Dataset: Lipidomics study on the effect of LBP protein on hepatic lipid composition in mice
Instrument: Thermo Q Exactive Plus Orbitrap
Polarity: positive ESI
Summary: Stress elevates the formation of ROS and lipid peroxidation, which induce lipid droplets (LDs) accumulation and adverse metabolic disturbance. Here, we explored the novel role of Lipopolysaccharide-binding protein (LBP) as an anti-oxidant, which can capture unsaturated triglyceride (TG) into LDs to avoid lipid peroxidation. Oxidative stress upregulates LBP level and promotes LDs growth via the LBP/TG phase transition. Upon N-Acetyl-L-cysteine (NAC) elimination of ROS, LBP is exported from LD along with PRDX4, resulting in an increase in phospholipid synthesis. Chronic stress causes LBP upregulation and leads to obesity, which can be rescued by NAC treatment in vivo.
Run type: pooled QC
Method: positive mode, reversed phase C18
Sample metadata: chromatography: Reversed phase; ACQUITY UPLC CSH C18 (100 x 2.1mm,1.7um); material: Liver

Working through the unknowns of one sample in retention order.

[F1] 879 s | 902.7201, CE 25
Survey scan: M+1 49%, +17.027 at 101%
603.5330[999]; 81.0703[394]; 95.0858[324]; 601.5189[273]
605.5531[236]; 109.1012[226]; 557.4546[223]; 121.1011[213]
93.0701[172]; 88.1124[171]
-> Best ion formula, uncertain: C53H101KNO7+. This ion alone may not settle the call. (p = 0.87).
Annotated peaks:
  m/z 605.5531 C39H73O4+
  m/z 603.5330 C39H71O4+
  m/z 601.5189 C39H69O4+
  m/z 121.1011 C9H13+
  m/z 109.1012 C8H13+
  m/z 95.0858 C7H11+
  m/z 93.0701 C7H9+
  m/z 88.1124 C5H14N+
  m/z 81.0703 C6H9+

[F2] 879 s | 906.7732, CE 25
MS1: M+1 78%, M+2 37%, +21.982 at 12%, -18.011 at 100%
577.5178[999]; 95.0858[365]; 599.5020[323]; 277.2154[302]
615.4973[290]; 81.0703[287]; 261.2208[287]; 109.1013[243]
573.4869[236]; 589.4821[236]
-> Best ion formula, uncertain: C55H104NO8+.
Annotated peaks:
  m/z 589.4821 C37H65O5+
  m/z 577.5178 C37H69O4+
  m/z 573.4869 C37H65O4+
  m/z 277.2154 C18H29O2+
  m/z 261.2208 C18H29O+
  m/z 109.1013 C8H13+
  m/z 95.0858 C7H11+
  m/z 81.0703 C6H9+

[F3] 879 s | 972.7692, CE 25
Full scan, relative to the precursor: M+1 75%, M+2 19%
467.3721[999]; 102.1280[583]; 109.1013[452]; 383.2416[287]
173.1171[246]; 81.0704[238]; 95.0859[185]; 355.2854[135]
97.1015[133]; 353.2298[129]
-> Small ions: 109.1013 C8H13+, 102.1280 C6H16N+, 97.1015 C7H13+, 95.0859 C7H11+, 81.0704 C6H9+.

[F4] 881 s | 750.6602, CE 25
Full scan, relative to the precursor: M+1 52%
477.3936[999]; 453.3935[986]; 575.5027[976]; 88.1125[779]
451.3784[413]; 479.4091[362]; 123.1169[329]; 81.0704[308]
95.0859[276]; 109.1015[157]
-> Best ion formula, uncertain: C46H88NO6+. Likely class: Glycerolipids. (p = 0.87).
Annotated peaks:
  m/z 575.5027 C37H67O4+
  m/z 479.4091 C30H55O4+
  m/z 477.3936 C30H53O4+
  m/z 453.3935 C28H53O4+
  m/z 451.3784 C28H51O4+
  m/z 123.1169 C9H15+
  m/z 109.1015 C8H13+
  m/z 95.0859 C7H11+
  m/z 81.0704 C6H9+

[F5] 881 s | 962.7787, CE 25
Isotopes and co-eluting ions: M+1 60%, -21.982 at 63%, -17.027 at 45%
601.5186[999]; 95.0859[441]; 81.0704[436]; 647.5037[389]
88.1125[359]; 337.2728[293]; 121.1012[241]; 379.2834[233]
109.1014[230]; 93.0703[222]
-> Small ions: 121.1012 C9H13+, 109.1014 C8H13+, 95.0859 C7H11+, 93.0703 C7H9+, 88.1125 C5H14N+, 81.0704 C6H9+.

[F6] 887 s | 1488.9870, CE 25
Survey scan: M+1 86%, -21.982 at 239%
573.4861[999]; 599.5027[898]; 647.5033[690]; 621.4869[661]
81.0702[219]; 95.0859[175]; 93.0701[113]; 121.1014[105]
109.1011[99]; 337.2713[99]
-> Best ion formula, uncertain: C83H144NO17P2+. Much of the strong signal is not assigned to this ion.

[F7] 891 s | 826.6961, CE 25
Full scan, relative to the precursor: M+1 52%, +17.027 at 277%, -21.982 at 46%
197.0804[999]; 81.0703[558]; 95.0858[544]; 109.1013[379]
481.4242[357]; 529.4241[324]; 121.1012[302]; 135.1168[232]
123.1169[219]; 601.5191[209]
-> Small ions: 135.1168 C10H15+, 123.1169 C9H15+, 121.1012 C9H13+, 109.1013 C8H13+, 95.0858 C7H11+, 81.0703 C6H9+.

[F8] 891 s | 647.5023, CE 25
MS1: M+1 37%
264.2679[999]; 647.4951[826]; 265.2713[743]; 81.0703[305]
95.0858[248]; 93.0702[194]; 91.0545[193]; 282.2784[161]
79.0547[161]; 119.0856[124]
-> Small ions: 119.0856 C9H11+, 95.0858 C7H11+, 93.0702 C7H9+, 91.0545 C7H7+, 81.0703 C6H9+, 79.0547 C6H7+.

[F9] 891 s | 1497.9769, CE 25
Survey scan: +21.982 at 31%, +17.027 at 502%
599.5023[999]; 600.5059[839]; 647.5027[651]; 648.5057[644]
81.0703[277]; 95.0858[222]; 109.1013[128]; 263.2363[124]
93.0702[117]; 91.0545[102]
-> Composition C85H143O17P2+; not identified further. Much of the strong signal is not assigned to this ion.

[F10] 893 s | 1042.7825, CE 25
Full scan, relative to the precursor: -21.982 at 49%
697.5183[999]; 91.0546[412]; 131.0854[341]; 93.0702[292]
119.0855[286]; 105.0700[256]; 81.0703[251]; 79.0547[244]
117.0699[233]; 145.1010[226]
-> C69H104NO6+; most likely C69H100O6 as [M+NH4]+. No structure assigned. Likely class: Glycerolipids. (p = 0.86).
Annotated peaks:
  m/z 697.5183 C47H69O4+
  m/z 145.1010 C11H13+
  m/z 131.0854 C10H11+
  m/z 119.0855 C9H11+
  m/z 117.0699 C9H9+
  m/z 105.0700 C8H9+
  m/z 93.0702 C7H9+
  m/z 91.0546 C7H7+
  m/z 81.0703 C6H9+
  m/z 79.0547 C6H7+

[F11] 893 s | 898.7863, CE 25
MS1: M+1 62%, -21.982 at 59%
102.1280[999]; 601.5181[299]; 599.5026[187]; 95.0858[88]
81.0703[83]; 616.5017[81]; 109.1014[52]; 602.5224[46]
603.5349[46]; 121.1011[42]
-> Best ion formula, uncertain: C57H104NO6+. Likely class: Glycerolipids. (p = 0.80).
Annotated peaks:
  m/z 603.5349 C39H71O4+
  m/z 601.5181 C39H69O4+
  m/z 599.5026 C39H67O4+
  m/z 121.1011 C9H13+
  m/z 109.1014 C8H13+
  m/z 95.0858 C7H11+
  m/z 81.0703 C6H9+

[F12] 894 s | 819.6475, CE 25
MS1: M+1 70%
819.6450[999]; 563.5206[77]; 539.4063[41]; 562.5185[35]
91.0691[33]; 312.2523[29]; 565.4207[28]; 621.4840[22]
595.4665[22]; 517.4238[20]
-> Best ion formula, uncertain: C51H88NaO6+.
Annotated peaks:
  m/z 819.6450 precursor
  m/z 621.4840 C39H66NaO4+
  m/z 563.5206 C40H67O+
  m/z 539.4063 C33H56NaO4+

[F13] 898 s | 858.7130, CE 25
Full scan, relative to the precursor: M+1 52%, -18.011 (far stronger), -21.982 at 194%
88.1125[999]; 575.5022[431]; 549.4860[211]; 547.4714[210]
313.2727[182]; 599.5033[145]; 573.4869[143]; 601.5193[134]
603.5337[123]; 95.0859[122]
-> Best ion formula, uncertain: C53H96NO7+. (p = 0.70).
Annotated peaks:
  m/z 603.5337 C39H71O4+
  m/z 601.5193 C39H69O4+
  m/z 599.5033 C39H67O4+
  m/z 575.5022 C37H67O4+
  m/z 573.4869 C37H65O4+
  m/z 547.4714 C35H63O4+
  m/z 95.0859 C7H11+

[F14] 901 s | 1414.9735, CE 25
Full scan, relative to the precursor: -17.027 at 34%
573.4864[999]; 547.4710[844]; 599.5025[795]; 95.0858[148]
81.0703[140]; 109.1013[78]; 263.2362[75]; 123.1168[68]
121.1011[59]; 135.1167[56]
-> Best ion formula, uncertain: C77H142NO17P2+. Much of the strong signal is not assigned to this ion.

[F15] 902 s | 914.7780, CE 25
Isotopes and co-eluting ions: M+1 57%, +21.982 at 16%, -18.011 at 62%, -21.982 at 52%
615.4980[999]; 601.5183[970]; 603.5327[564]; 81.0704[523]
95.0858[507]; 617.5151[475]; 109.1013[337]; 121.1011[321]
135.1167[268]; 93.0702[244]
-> Best ion formula, uncertain: C57H104NO7+.
Annotated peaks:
  m/z 617.5151 C39H69O5+
  m/z 615.4980 C39H67O5+
  m/z 601.5183 C39H69O4+
  m/z 135.1167 C10H15+
  m/z 121.1011 C9H13+
  m/z 109.1013 C8H13+
  m/z 95.0858 C7H11+
  m/z 93.0702 C7H9+
  m/z 81.0704 C6H9+

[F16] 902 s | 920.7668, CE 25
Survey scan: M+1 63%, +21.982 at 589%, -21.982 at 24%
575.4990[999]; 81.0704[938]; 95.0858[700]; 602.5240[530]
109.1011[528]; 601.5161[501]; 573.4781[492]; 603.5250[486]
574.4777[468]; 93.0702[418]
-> Best ion formula, uncertain: C59H102NO6+. Likely class: Glycerolipids. (p = 0.87).
Annotated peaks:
  m/z 603.5250 C38H69NO4+•
  m/z 574.4777 C40H62O2+•
  m/z 573.4781 C36H63NO4+•
  m/z 109.1011 C8H13+
  m/z 95.0858 C7H11+
  m/z 93.0702 C7H9+
  m/z 81.0704 C6H9+

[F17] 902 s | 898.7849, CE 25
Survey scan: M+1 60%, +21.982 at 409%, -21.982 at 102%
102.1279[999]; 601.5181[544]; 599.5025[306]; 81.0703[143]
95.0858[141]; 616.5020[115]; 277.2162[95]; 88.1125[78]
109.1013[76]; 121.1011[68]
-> Best ion formula, uncertain: C57H104NO6+. Likely class: Glycerolipids. (p = 0.80).
Annotated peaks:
  m/z 601.5181 C39H69O4+
  m/z 599.5025 C39H67O4+
  m/z 277.2162 C18H29O2+
  m/z 121.1011 C9H13+
  m/z 109.1013 C8H13+
  m/z 95.0858 C7H11+
  m/z 81.0703 C6H9+

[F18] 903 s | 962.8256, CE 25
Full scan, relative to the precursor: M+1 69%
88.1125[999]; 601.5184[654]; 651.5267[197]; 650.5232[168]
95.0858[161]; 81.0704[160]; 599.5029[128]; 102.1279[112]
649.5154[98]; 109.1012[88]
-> Small ions: 109.1012 C8H13+, 102.1279 C6H16N+, 95.0858 C7H11+, 88.1125 C5H14N+, 81.0704 C6H9+.

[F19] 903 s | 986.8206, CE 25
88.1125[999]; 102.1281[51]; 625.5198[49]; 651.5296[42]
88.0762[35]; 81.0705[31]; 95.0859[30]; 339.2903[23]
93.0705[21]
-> Small ions: 102.1281 C6H16N+, 88.1125 C5H14N+.

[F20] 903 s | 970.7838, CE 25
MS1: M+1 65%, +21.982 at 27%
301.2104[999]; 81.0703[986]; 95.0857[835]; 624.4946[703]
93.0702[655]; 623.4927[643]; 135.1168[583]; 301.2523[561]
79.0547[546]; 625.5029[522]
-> Composition C63H104NO6+; not identified further. Likely class: Glycerolipids. (p = 0.98).
Annotated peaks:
  m/z 623.4927 C40H65NO4+•
  m/z 301.2523 C21H33O+
  m/z 135.1168 C10H15+
  m/z 95.0857 C7H11+
  m/z 93.0702 C7H9+
  m/z 81.0703 C6H9+
  m/z 79.0547 C6H7+

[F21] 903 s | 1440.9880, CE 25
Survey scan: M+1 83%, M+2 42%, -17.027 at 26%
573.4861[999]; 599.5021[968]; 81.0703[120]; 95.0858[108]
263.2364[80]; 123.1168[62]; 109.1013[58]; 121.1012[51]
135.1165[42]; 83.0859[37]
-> Best ion formula, uncertain: C79H144NO17P2+. Much of the strong signal is not assigned to this ion.

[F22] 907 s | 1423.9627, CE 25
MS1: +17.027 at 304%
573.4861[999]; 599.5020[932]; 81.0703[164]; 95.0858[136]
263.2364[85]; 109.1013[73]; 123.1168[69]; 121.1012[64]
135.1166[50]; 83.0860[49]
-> Composition C79H141O17P2+; not identified further. Much of the strong signal is not assigned to this ion.

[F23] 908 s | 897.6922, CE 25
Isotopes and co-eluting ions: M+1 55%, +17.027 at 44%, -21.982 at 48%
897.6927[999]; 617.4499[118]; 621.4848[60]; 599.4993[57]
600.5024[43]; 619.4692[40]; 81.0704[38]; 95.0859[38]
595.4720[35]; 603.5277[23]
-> Composition C57H94NaO6+; not identified further. Likely class: Glycerolipids. A better scan would help confirm this. (p = 0.94).
Annotated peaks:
  m/z 897.6927 precursor
  m/z 621.4848 C39H66NaO4+
  m/z 619.4692 C39H64NaO4+
  m/z 599.4993 C37H68NaO4+
  m/z 95.0859 C7H11+
  m/z 81.0704 C6H9+

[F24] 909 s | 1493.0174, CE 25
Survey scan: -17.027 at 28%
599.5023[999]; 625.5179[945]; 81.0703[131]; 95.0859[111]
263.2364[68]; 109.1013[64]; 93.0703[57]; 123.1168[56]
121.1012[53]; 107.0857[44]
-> Best ion formula, uncertain: C83H148NO17P2+. Much of the strong signal is not assigned to this ion.

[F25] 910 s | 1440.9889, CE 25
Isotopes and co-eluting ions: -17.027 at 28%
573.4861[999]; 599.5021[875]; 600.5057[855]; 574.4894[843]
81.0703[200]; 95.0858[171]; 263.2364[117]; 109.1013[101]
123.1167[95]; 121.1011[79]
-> Best ion formula, uncertain: C79H144NO17P2+. Much of the strong signal is not assigned to this ion.

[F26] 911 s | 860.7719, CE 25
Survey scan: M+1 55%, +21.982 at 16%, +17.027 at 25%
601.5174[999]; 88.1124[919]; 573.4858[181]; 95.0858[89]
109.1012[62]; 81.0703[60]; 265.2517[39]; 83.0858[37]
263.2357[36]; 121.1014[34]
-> Best ion formula, uncertain: C54H102NO6+. A better scan would help confirm this. (p = 0.87).
Annotated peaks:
  m/z 601.5174 C39H69O4+
  m/z 109.1012 C8H13+
  m/z 95.0858 C7H11+
  m/z 81.0703 C6H9+

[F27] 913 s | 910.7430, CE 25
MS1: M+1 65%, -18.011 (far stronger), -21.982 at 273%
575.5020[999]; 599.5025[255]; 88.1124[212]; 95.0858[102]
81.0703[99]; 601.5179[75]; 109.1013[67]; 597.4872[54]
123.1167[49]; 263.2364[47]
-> Best ion formula, uncertain: C55H101NNaO7+. This ion alone may not settle the call. (p = 0.87).
Annotated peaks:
  m/z 263.2364 C18H31O+
  m/z 123.1167 C9H15+
  m/z 109.1013 C8H13+
  m/z 95.0858 C7H11+
  m/z 88.1124 C5H14N+
  m/z 81.0703 C6H9+

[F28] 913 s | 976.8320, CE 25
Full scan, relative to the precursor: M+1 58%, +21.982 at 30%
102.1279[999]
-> Best ion formula, uncertain: C63H110NO6+. (p = 0.83)

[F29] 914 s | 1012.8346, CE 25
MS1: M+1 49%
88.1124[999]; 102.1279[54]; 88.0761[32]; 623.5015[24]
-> Small ions: 102.1279 C6H16N+, 88.1124 C5H14N+.

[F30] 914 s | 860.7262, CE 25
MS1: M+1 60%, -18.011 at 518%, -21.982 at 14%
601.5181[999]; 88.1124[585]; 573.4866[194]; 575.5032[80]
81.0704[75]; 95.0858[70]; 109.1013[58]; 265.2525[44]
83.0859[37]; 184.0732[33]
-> Small ions: 109.1013 C8H13+, 95.0858 C7H11+, 88.1124 C5H14N+, 81.0704 C6H9+.
